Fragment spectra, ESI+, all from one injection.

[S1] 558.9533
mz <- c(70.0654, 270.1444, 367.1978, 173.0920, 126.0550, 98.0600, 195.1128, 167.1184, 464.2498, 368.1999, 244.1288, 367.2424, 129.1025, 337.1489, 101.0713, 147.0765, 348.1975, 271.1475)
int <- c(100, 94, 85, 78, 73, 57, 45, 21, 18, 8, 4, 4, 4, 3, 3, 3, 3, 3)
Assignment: Small ions: 167.1184 C9H15N2O+, 70.0654 C4H8N+. Often a marker: 70.0654 (proline immonium); isomers are possible. Formula: undetermined. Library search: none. RT = 0.6 min

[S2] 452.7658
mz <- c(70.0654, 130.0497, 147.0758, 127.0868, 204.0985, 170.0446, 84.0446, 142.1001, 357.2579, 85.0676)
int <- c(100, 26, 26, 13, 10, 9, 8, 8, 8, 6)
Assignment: Small ions: 147.0758 C5H11N2O3+, 130.0497 C5H8NO3+, 127.0868 C6H11N2O+, 84.0446 C4H6NO+, 70.0654 C4H8N+. Often a marker: 70.0654 (proline immonium); isomers are possible. Formula: undetermined. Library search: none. RT = 1.3 min

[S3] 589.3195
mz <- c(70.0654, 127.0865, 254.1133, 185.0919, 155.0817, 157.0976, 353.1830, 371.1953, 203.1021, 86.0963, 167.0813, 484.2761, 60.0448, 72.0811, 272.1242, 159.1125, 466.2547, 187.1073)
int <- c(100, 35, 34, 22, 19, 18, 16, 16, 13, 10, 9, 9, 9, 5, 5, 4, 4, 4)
label <- c("C4H8N+", "C6H11N2O+", "C11H16N3O4+", "C8H13N2O3+", "C7H11N2O2+", "C7H13N2O2+", "C16H25N4O5+", "C18H29NO7+•", "C8H15N2O4+", "C5H12N+", "C8H11N2O2+", "C22H38N5O7+ (C3H7NO3 lost)", "C2H6NO+", "C4H10N+", "C11H18N3O5+", "C7H15N2O2+", NA, NA)
Assignment: C25H45N6O10+; most likely C25H44N6O10 as [M+H]+. No structure assigned. Class: Polypeptides. This scan alone may not settle the call. RT = 2.1 min

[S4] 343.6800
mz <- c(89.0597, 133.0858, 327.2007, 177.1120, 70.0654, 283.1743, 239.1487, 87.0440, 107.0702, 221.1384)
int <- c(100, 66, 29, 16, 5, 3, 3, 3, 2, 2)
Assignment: Small ions: 89.0597 C4H9O2+, 70.0654 C4H8N+. Often a marker: 89.0597 (polyethylene glycol unit); isomers are possible. Formula: undetermined. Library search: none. RT = 2.2 min

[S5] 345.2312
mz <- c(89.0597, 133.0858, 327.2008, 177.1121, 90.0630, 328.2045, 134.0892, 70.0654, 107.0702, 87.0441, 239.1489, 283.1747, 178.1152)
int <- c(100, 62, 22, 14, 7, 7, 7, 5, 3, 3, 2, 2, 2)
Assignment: Likely heptaethylene glycol, OCCOCCOCCOCCOCCOCCOCCO (C14H30O8, [M+NH4]+). Class: Organooxygen compounds. The selected precursor is its M+1 isotope peak. RT = 2.2 min

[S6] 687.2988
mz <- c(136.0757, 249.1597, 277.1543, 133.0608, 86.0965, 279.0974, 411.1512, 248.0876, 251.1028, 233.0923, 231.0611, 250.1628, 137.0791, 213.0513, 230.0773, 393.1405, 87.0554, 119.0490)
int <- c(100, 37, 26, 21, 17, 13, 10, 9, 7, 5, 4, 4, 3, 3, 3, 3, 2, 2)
label <- c("C8H10NO+", "C14H21N2O2+", "C15H21N2O3+", "C4H9N2O3+", "C5H12N+", NA, "C17H23N4O8+", "C8H14N3O6+", NA, "C12H13N2O3+", NA, NA, NA, NA, NA, NA, NA, NA)
Assignment: C32H43N6O11+; most likely C32H42N6O11 as [M+H]+. No structure assigned. This scan alone may not settle the call. RT = 2.4 min.
Structure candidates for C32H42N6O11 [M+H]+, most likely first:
  0.30 CC(C)CC(NC(=O)C(N)Cc1ccc(O)cc1)C(=O)NC(Cc1ccc(O)cc1)C(=O)NC(CC(=O)O)C(=O)NC(CC(N)=O)C(=O)O
  0.04 CCC(C)C(NC(=O)C(N)Cc1ccc(O)cc1)C(=O)NC(Cc1ccc(O)cc1)C(=O)NC(CC(=O)O)C(=O)NC(CC(N)=O)C(=O)O (in silico)
  0.66 other

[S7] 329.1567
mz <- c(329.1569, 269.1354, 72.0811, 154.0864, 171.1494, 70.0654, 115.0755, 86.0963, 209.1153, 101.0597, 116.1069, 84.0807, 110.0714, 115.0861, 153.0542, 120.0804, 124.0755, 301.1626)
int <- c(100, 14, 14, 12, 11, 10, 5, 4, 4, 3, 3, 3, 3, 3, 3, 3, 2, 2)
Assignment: Precursor loses CO to 301.1626, C2H4O2 to 269.1354. Small ions: 120.0804 C8H10N+, 115.0861 C5H11N2O+, 86.0963 C5H12N+, 84.0807 C5H10N+, 72.0811 C4H10N+, 70.0654 C4H8N+. Often a marker: 120.0804 (phenylalanine immonium), 86.0963 (leucine or isoleucine immonium), 84.0807 (lysine or pipecolate immonium); isomers are possible. Formula candidates: C12H21N6O5+ (97% of fragment height). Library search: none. RT = 2.5 min

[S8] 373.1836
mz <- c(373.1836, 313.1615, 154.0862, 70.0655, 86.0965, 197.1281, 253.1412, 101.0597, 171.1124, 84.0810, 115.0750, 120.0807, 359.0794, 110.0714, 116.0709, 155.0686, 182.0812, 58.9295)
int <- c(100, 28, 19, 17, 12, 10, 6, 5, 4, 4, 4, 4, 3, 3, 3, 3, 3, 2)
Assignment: Precursor loses C2H4O2 to 313.1615. Small ions: 120.0807 C8H10N+, 116.0709 C5H10NO2+, 86.0965 C5H12N+, 84.0810 C5H10N+, 70.0655 C4H8N+. Often a marker: 86.0965 (leucine or isoleucine immonium), 84.0810 (lysine or pipecolate immonium), 70.0655 (proline immonium); isomers are possible. Formula: undetermined. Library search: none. RT = 2.6 min

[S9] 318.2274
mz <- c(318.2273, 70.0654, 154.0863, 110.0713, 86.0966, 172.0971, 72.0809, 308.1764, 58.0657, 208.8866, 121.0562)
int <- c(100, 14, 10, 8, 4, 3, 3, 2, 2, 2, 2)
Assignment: Small ions: 86.0966 C5H12N+, 72.0809 C4H10N+, 70.0654 C4H8N+, 58.0657 C3H8N+. Often a marker: 86.0966 (leucine or isoleucine immonium), 70.0654 (proline immonium); isomers are possible. Formula: undetermined. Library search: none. RT = 2.7 min

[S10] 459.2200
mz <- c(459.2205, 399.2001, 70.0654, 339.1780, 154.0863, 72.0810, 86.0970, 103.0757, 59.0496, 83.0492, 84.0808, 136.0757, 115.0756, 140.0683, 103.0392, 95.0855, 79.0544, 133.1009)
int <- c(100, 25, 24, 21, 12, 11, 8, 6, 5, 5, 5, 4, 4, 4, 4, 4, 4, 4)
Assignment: Precursor loses C2H4O2 to 399.2001. Small ions: 133.1009 C10H13+, 115.0756 C6H11O2+, 103.0757 C5H11O2+, 103.0392 C4H7O3+, 95.0855 C7H11+, 86.0970 C5H12N+, 84.0808 C5H10N+, 79.0544 C6H7+, 72.0810 C4H10N+, 70.0654 C4H8N+, 59.0496 C3H7O+. Often a marker: 86.0970 (leucine or isoleucine immonium), 84.0808 (lysine or pipecolate immonium), 70.0654 (proline immonium); isomers are possible. Formula: undetermined. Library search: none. RT = 3.0 min

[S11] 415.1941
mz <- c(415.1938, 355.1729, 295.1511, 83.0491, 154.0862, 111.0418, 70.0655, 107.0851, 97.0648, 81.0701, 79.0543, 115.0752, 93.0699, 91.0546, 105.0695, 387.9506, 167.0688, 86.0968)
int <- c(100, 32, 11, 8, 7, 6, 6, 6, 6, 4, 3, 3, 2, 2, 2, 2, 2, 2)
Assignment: Precursor loses C2H4O2 to 355.1729. Small ions: 107.0851 C8H11+, 105.0695 C8H9+, 93.0699 C7H9+, 91.0546 C7H7+, 86.0968 C5H12N+, 81.0701 C6H9+, 79.0543 C6H7+, 70.0655 C4H8N+. Often a marker: 70.0655 (proline immonium); isomers are possible. Formula: undetermined. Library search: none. RT = 3.0 min

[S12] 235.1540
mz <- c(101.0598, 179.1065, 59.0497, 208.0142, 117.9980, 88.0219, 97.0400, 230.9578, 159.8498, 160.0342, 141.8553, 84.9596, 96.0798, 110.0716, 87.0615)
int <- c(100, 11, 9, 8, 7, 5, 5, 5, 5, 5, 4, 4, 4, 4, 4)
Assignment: Small ions: 59.0497 C3H7O+. Formula candidates: C11H23O5+ (43% of fragment height). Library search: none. RT = 3.1 min

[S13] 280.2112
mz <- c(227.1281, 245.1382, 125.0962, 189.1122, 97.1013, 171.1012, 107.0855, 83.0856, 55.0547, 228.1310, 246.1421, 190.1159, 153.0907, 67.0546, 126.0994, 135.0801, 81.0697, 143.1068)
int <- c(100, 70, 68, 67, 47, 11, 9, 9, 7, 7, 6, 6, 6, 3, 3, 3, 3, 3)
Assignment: Best ion formula, uncertain: C13H30NO5+. Some main peaks are unassigned, so the spectrum may be mixed. RT = 3.1 min

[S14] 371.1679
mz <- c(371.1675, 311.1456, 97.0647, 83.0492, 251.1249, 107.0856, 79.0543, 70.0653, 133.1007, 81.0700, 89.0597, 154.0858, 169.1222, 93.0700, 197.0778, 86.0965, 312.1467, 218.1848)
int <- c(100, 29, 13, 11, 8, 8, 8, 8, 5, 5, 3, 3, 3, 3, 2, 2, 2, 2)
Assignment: Precursor loses C2H4O2 to 311.1456. Small ions: 133.1007 C10H13+, 107.0856 C8H11+, 93.0700 C7H9+, 89.0597 C4H9O2+, 86.0965 C5H12N+, 81.0700 C6H9+, 79.0543 C6H7+, 70.0653 C4H8N+. Often a marker: 70.0653 (proline immonium); isomers are possible. Formula: undetermined. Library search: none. RT = 3.2 min

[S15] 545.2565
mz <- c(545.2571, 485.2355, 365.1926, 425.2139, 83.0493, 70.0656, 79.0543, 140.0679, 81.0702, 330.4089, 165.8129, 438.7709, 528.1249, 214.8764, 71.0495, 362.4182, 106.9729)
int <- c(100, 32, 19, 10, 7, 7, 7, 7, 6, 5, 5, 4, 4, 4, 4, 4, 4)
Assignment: Precursor loses C2H4O2 to 485.2355, C6H12O6 to 365.1926. Small ions: 81.0702 C6H9+, 79.0543 C6H7+, 71.0495 C4H7O+, 70.0656 C4H8N+. Often a marker: 70.0656 (proline immonium); isomers are possible. Formula: undetermined. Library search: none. RT = 3.4 min

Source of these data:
Species: Homo sapiens
Instrument: Q Exactive
Time: 16:00 h
Extract: 80% methanol
Material: saliva
Study: SEED - Saliva Dataset
Accession: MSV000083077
